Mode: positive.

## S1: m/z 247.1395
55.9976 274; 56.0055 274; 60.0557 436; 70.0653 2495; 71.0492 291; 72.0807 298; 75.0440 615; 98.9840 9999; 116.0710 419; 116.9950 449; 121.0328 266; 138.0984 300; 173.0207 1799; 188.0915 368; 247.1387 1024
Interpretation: By mass alone: 70.0653 C4H8N+. Eluted at 14.0 min.

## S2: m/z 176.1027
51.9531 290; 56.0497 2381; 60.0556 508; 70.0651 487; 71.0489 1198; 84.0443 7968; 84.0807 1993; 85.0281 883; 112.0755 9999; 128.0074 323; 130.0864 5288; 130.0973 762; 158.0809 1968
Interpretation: Ion formula probably C6H14N3O3+. The call may need more than this one scan. Eluted at 14.0 min.

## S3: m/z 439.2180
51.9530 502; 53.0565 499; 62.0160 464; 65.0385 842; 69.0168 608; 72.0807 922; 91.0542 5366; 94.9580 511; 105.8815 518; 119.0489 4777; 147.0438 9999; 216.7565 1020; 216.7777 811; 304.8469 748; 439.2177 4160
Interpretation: Tentative formulas, best first: C20H31N4O7+ (score 0.19, explains 57%). By mass alone: 91.0542 C7H7+, 72.0807 C4H10N+, 65.0385 C5H5+. Eluted at 12.6 min.

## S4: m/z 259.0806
69.0335 1672 <C4H5O+ (C7H10O6 lost)>; 71.0127 513 <C3H3O2+ (C8H12O5 lost)>; 97.0283 9999 <C5H5O2+ (C6H10O5 lost)>; 214.1235 2201
Interpretation: C11H15O7+; most likely C11H14O7 as [M+H]+. No structure assigned. Estimated probability 0.77. Eluted at 13.8 min.

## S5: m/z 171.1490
51.9616 262; 53.9713 302; 55.0545 4843 <C4H7+ (C5H12N2O lost)>; 72.0445 9999 <C3H6NO+ (C6H13N lost)>; 83.0856 1520 <C6H11+ (C3H8N2O lost)>; 89.0709 4021 <C3H9N2O+ (C6H10 lost)>; 109.9688 304; 149.9872 239; 171.1490 6474 <precursor>
Interpretation: C9H19N2O+; most likely C9H18N2O as [M+H]+. No structure assigned. Estimated probability 0.88. Eluted at 14.2 min.
Candidates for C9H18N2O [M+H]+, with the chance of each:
- 3-Cyclohexyl-1,1-dimethylurea, CN(C)C(=O)NC1CCCCC1: 0.14
- something else: 0.86

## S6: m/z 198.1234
60.0810 3518 <C3H10N+ protonated trimethylamine>; 68.0496 2688 <C4H6N+ (C5H10N2O2 lost)>; 95.0603 9999 <C5H7N2+ (C4H9NO2 lost)>; 154.1337 3491 <C8H16N3+ (CO2 lost)>; 198.1240 1258 <precursor>
Interpretation: [M+H]+ of C9H15N3O2, probably Hercynine, C[N+](C)(C)C(Cc1cnc[nH]1)C(=O)[O-]. Class: Carboxylic acids and derivatives. Estimated probability 0.71. Eluted at 12.7 min.
Candidates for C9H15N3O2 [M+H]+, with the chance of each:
- Hercynine, C[N+](C)(C)C(Cc1cnc[nH]1)C(=O)[O-]: 0.71
- something else: 0.29

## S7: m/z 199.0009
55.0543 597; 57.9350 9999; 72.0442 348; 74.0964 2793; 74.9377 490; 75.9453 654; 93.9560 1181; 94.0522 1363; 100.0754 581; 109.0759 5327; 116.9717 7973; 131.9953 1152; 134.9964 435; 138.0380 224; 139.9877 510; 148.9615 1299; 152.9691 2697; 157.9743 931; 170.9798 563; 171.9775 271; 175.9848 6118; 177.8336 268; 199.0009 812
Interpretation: Reads as inorganic or metal-containing ion. Estimated probability 0.80. Eluted at 12.2 min.

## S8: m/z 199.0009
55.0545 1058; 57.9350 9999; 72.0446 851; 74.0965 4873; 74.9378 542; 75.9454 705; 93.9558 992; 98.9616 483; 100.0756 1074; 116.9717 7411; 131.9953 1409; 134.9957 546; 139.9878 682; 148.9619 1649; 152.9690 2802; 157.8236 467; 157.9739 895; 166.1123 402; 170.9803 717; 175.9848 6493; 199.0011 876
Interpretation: Reads as inorganic or metal-containing ion. Estimated probability 0.80. Eluted at 13.1 min.

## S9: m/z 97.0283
53.0023 276 <C3HO+ (C2H4O lost)>; 69.0336 1802 <C4H5O+ (CO lost)>; 71.0128 1631 <C3H3O2+ (C2H2 lost)>; 77.9710 241; 94.0024 221; 97.0283 9999 <precursor>
Interpretation: C5H5O2+; most likely C5H4O2 as [M+H]+. No structure assigned. Estimated probability 0.85. Eluted at 13.9 min.
Candidates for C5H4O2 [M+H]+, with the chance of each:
- 4-Pyrone, O=c1ccocc1: 0.27
- 2,5-dioxabicyclo[4.1.0]hepta-1(6),3-diene, C1=COC2=C(C2)O1: 0.05
- something else: 0.68

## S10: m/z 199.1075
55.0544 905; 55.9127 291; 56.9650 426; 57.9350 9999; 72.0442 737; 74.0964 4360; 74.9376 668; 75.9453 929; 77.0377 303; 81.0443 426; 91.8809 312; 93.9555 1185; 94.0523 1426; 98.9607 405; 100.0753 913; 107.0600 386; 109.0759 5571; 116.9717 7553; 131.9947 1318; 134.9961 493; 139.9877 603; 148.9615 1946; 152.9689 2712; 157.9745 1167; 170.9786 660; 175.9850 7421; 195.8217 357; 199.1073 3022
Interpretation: Ion formula probably C9H15N2O3+. The call may need more than this one scan. Much of the strong signal is not assigned to this ion. Eluted at 12.3 min.

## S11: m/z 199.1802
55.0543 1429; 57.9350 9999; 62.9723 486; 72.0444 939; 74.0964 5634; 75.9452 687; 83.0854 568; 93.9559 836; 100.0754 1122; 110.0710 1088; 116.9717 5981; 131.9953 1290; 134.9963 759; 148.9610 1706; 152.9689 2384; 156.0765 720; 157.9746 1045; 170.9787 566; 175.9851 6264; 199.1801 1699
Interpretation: Ion formula probably C11H23N2O+. The call may need more than this one scan. Much of the strong signal is not assigned to this ion. Eluted at 14.1 min.

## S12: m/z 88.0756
53.8787 503; 56.6494 517; 68.3610 554; 70.0653 3962 <C4H8N+ (H2O lost)>; 88.0756 9999 <precursor>
Interpretation: C4H10NO+; most likely C4H9NO as [M+H]+. No structure assigned. A better scan would help confirm this. Estimated probability 0.91. Eluted at 13.3 min.
Candidates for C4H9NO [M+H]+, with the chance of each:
- 2-(1-Aziridinyl)ethanol, OCCN1CC1: 0.24
- (1-methylaziridin-2-yl)methanol, CN1CC1CO: 0.04
- 1-(methylamino)prop-2-en-1-ol, C=CC(O)NC: 0.04
- something else: 0.68

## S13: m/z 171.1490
55.0545 5278 <C4H7+ (C5H12N2O lost)>; 59.0029 244; 72.0444 9999 <C3H6NO+ (C6H13N lost)>; 83.0854 1355 <C6H11+ from *C1CCCCC1>; 89.0709 3496 <C3H9N2O+ (C6H10 lost)>; 113.0702 241; 171.1488 6054 <precursor>
Interpretation: [M+H]+ of C9H18N2O, probably 3-Cyclohexyl-1,1-dimethylurea, CN(C)C(=O)NC1CCCCC1. Estimated probability 0.71. Eluted at 12.6 min.
Candidates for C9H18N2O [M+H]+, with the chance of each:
- 3-Cyclohexyl-1,1-dimethylurea, CN(C)C(=O)NC1CCCCC1: 0.71
- something else: 0.29

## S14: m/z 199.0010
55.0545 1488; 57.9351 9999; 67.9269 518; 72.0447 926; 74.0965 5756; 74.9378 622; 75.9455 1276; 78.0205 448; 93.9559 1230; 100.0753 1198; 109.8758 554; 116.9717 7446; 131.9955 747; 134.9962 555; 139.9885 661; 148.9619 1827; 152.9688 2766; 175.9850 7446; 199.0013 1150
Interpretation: Reads as inorganic or metal-containing ion. Estimated probability 0.80. Eluted at 14.2 min.

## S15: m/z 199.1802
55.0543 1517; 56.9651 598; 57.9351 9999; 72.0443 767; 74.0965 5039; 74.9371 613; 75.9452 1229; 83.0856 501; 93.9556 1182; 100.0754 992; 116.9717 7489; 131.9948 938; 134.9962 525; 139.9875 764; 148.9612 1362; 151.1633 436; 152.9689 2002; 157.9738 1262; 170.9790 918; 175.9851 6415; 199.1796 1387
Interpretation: Ion formula probably C11H23N2O+. The call may need more than this one scan. Much of the strong signal is not assigned to this ion. Eluted at 13.5 min.

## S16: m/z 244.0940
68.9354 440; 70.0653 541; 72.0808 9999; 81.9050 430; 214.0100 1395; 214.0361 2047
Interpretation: Tentative formulas, best first: C7H19NO6P+ (score 0.36, explains 50%); C12H13F3NO+ (score 0.26, explains 50%). By mass alone: 72.0808 C4H10N+, 70.0653 C4H8N+. Eluted at 14.2 min.

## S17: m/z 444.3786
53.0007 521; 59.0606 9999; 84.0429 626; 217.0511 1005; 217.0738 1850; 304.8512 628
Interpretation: Tentative formulas, best first: C24H50N3O4+ (score 0.11, explains 58%). By mass alone: 59.0606 C2H7N2+. Eluted at 13.1 min.

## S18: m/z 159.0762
53.0389 3479 <C4H5+ (C2H6N2O3 lost)>; 68.0496 2856 <C4H6N+ (C2H5NO3 lost)>; 72.0444 445 <C3H6NO+ (C3H5NO2 lost)>; 96.0443 9999 <C5H6NO+ (CH5NO2 lost)>; 113.0707 936 <C5H9N2O+ (CH2O2 lost)>; 114.0551 348; 142.0497 5351 <C6H8NO3+ (NH3 lost)>; 159.0764 1212 <precursor>
Interpretation: C6H11N2O3+; most likely C6H10N2O3 as [M+H]+. No structure assigned. Class: Carboxylic acids and derivatives. Estimated probability 0.89. Eluted at 13.1 min.
Candidates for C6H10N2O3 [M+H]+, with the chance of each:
- 4-Methylene-glutamine, C=C(CC(N)C(=O)O)C(N)=O: 0.10
- 2-amino-6-imino-5-oxohexanoic acid, N=CC(=O)CCC(N)C(=O)O: 0.06
- 2,5-diamino-3-methylidene-5-oxopentanoic acid, C=C(CC(N)=O)C(N)C(=O)O: 0.06
- something else: 0.78

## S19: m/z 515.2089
56.0499 1402 <C3H6N+>; 59.0606 721 <C2H7N2+>; 84.0443 9999 <C4H6NO+>; 130.0495 1307 <C5H8NO3+>; 147.0639 561; 218.0209 1799 <C11H6O5+•>; 221.8347 593; 241.0814 904 <C10H13N2O5+>; 258.1084 1986 <C10H16N3O5+>; 378.0979 624
Interpretation: Ion formula probably C20H31N6O10+. Estimated probability 0.50. Eluted at 12.5 min.

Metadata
Mass spectrometer: Q Exactive
Sample: method: positive mode, MS2; run type: pooled QC
Dataset: "BeerOmics" Cold Spring Harbor metabolomics course
Tags: beeromics, beer
